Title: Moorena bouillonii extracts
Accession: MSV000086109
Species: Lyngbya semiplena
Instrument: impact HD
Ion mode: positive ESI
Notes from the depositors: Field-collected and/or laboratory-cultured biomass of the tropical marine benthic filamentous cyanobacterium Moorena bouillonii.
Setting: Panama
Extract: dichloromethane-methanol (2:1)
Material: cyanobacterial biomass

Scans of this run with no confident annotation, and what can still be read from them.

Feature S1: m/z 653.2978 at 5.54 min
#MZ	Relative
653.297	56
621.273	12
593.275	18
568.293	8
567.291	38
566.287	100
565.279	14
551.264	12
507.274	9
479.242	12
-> C37H41N4O7+; most likely C37H40N4O7 as [M+H]+. No structure assigned.

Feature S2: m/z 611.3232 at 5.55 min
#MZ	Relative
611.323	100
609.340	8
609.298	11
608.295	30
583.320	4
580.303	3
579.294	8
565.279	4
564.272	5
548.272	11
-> Ion formula probably C35H47O9+.

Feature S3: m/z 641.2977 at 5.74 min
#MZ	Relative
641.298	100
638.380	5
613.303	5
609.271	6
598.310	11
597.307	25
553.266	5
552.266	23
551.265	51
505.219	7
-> Neutral losses: CH4O to 609.271, CO2 to 597.307.
